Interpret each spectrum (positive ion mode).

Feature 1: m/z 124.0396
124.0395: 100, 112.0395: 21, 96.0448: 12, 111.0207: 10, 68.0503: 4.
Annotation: Likely formula C6H5NO2 ([M+H]+, ion C6H6NO2+). (p = 0.77). It comes off at 4.2 min.
Possible structures for C6H5NO2 [M+H]+ (probability): 5-hydroxypyridine-2-carbaldehyde, O=Cc1ccc(O)cn1: 13%; other: 87%
Peak formulas, by exact mass: 68.0503: C4H6N+ (C2O2 lost); 96.0448: C5H6NO+ (CO lost); 124.0395: C6H6NO2+ precursor

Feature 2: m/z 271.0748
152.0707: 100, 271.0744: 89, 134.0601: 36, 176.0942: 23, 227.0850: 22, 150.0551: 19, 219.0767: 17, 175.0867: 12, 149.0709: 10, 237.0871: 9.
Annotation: Tentatively Cc1ncc(CO)c(C2NC(C(=O)O)CS2)c1O (C11H14N2O4S, [M+H]+). (p = 0.56). It comes off at 4.2 min.
Possible structures for C11H14N2O4S [M+H]+ (probability): Cc1ncc(CO)c(C2NC(C(=O)O)CS2)c1O: 56%; Cc1ncc(CO)c(C=NC(CS)C(=O)O)c1O (in silico): 7%; other: 37%
Peak formulas, by exact mass: 134.0601: C8H8NO+ (C3H7NO3S lost); 149.0709: C8H9N2O+ (C3H6O3S lost); 150.0551: C8H8NO2+ (C3H7NO2S lost); 152.0707: C8H10NO2+ (C3H5NO2S lost); 175.0867: C10H11N2O+ (CH4O3S lost); 176.0942: C10H12N2O+•; 219.0767: C11H11N2O3+ (H4OS lost); 227.0850: C10H15N2O2S+ (CO2 lost); 237.0871: C11H13N2O4+ (H2S lost); 271.0744: C11H15N2O4S+ precursor

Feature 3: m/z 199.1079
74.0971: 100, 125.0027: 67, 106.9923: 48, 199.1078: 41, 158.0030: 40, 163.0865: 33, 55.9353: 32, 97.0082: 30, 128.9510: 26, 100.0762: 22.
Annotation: Best ion formula, uncertain: C9H15N2O3+. Another ion of the same compound would help confirm this. Much of the strong signal is not assigned to this ion. It comes off at 4.2 min.

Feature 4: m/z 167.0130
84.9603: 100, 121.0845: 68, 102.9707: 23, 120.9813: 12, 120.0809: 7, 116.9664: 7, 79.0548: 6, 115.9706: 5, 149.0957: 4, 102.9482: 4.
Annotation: Reads as inorganic or metal-containing ion. A better scan would help confirm this. (p = 0.78). It comes off at 4.2 min.

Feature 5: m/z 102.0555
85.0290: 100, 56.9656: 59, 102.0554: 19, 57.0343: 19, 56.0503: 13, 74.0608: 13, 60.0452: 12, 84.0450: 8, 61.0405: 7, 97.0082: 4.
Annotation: Likely formula C4H7NO2 ([M+H]+, ion C4H8NO2+). (p = 0.74). It comes off at 4.3 min.
Possible structures for C4H7NO2 [M+H]+ (probability): Acetoacetamide, CC(=O)CC(N)=O: 27%; other: 73%
Peak formulas, by exact mass: 56.0503: C3H6N+ (CH2O2 lost); 57.0343: C3H5O+ (CH3NO lost); 60.0452: C2H6NO+ (C2H2O lost); 74.0608: C3H8NO+ (CO lost); 84.0450: C4H6NO+ (H2O lost); 85.0290: C4H5O2+ (NH3 lost); 102.0554: C4H8NO2+ precursor

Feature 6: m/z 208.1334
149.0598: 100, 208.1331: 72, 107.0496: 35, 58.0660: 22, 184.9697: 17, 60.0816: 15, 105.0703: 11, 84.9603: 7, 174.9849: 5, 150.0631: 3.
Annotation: Composition C12H18NO2+; not identified further. A better scan would help confirm this. (p = 0.97). It comes off at 4.4 min.
Peak formulas, by exact mass: 58.0660: C3H8N+ (C9H10O2 lost); 60.0816: C3H10N+ (C9H8O2 lost); 105.0703: C8H9+ (C4H9NO2 lost); 107.0496: C7H7O+ (C5H11NO lost); 149.0598: C9H9O2+ (C3H9N lost); 208.1331: C12H18NO2+ precursor

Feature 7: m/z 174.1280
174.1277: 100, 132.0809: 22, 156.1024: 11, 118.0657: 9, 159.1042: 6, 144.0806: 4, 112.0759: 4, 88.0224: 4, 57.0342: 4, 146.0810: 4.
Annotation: Likely formula C12H15N ([M+H]+, ion C12H16N+). (p = 0.87). It comes off at 4.4 min.
Possible structures for C12H15N [M+H]+ (probability): 2,2,4-Trimethyl-1,2-dihydroquinoline, CC1=CC(C)(C)Nc2ccccc21: 23%; CC1Cc2cccc3c2N1C(C)C3: 3%; other: 74%
Peak formulas, by exact mass: 118.0657: C8H8N+ (C4H8 lost); 132.0809: C9H10N+ (C3H6 lost); 144.0806: C10H10N+ (C2H6 lost); 159.1042: C11H13N+•; 174.1277: C12H16N+ precursor

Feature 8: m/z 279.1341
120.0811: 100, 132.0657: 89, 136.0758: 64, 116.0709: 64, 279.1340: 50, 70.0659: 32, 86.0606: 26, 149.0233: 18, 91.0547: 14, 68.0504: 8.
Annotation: Likely tyrosyl-proline, NC(Cc1ccc(O)cc1)C(=O)N1CCCC1C(=O)O or a close isomer (C14H18N2O4, [M+H]+). (p = 0.72). It comes off at 4.4 min.
Possible structures for C14H18N2O4 [M+H]+ (probability): tyrosyl-proline, NC(Cc1ccc(O)cc1)C(=O)N1CCCC1C(=O)O: 33%; NC(Cc1ccccc1)C(=O)N1CC(O)CC1C(=O)O: 12%; other: 55%
Peak formulas, by exact mass: 68.0504: C4H6N+; 70.0659: C4H8N+; 86.0606: C4H8NO+ (C10H11NO3 lost); 91.0547: C7H7+ (C7H12N2O4 lost); 116.0709: C5H10NO2+ (C9H9NO2 lost); 120.0811: C8H10N+ (C6H9NO4 lost); 132.0657: C5H10NO3+ (C9H9NO lost); 136.0758: C8H10NO+ (C6H9NO3 lost); 149.0233: C8H5O3+ (C6H14N2O lost); 279.1340: C14H19N2O4+ precursor

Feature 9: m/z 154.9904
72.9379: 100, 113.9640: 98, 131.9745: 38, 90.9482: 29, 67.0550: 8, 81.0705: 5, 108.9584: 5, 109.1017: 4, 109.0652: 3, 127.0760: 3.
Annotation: Reads as inorganic or metal-containing ion. (p = 0.80). It comes off at 4.5 min.

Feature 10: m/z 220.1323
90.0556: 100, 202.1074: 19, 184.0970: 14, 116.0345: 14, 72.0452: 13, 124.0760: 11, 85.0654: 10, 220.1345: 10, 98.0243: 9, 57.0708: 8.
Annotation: Low-mass fragments fit 124.0760 C7H10NO+, 98.0243 C4H4NO2+, 90.0556 C3H8NO2+, 85.0654 C5H9O+, 72.0452 C3H6NO+. Formula candidates: C13H18NO2+, score 0.26. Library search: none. It comes off at 4.5 min.

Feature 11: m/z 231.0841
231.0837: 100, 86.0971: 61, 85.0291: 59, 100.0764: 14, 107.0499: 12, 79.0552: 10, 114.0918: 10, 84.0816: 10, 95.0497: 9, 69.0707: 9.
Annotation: Low-mass fragments fit 107.0499 C7H7O+, 100.0764 C5H10NO+, 95.0497 C6H7O+, 84.0816 C5H10N+, 69.0707 C5H9+. Formula: undetermined. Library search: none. It comes off at 4.5 min.

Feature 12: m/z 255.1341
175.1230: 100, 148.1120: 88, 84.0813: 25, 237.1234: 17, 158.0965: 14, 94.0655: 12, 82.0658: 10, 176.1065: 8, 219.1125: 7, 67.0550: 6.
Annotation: Likely pyrraline, NC(CCCCn1c(C=O)ccc1CO)C(=O)O (C12H18N2O4, [M+H]+). (p = 0.70). It comes off at 4.5 min.
Possible structures for C12H18N2O4 [M+H]+ (probability): pyrraline, NC(CCCCn1c(C=O)ccc1CO)C(=O)O: 70%; NC(CCCCc1cc(CO)[nH]c1C=O)C(=O)O: 4%; other: 26%
Peak formulas, by exact mass: 67.0550: C5H7+ (C7H12N2O4 lost); 82.0658: C5H8N+ (C7H11NO4 lost); 84.0813: C5H10N+ (C7H9NO4 lost); 94.0655: C6H8N+ (C6H11NO4 lost); 148.1120: C10H14N+ (C2H5NO4 lost); 158.0965: C11H12N+ (CH7NO4 lost); 175.1230: C11H15N2+ (CH4O4 lost); 237.1234: C12H17N2O3+ (H2O lost)

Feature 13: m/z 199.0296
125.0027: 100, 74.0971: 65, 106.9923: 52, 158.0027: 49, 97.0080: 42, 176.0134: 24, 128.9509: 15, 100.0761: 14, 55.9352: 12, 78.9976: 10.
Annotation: Formula: undetermined. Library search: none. It comes off at 4.5 min.

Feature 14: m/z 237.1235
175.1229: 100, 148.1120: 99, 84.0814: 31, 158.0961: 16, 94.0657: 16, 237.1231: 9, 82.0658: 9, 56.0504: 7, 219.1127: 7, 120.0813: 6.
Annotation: Composition C12H17N2O3+; not identified further. (p = 1.00). It comes off at 4.5 min.
Possible structures for C12H18N2O4 [M+H-H2O]+ (probability): pyrraline, NC(CCCCn1c(C=O)ccc1CO)C(=O)O: 25%; other: 75%
Peak formulas, by exact mass: 56.0504: C3H6N+ (C9H11NO3 lost); 82.0658: C5H8N+ (C7H9NO3 lost); 84.0814: C5H10N+ (C7H7NO3 lost); 94.0657: C6H8N+ (C6H9NO3 lost); 120.0813: C8H10N+ (C4H7NO3 lost); 148.1120: C10H14N+ (C2H3NO3 lost); 158.0961: C11H12N+ (CH5NO3 lost); 175.1229: C11H15N2+ (CH2O3 lost); 219.1127: C12H15N2O2+ (H2O lost); 237.1231: C12H17N2O3+ precursor

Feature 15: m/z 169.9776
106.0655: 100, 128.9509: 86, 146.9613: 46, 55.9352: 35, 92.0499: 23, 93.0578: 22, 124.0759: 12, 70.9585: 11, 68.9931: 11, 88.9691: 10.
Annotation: Likely iron adduct ion: FeC4H6N2O2+. (p = 0.68). It comes off at 4.5 min.

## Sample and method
Species: Mus musculus
MS platform: Q Exactive
Preparation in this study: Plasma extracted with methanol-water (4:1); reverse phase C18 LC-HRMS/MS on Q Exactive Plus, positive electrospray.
Run details: method: C18 positive, Q Exactive Plus; treatment: control diet; extract: methanol-water (4:1); material: blood plasma; health: healthy; strain: C57Bl/6j
Data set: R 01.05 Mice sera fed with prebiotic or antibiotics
Keywords: C57Bl/6, Mice, plasma
Accession: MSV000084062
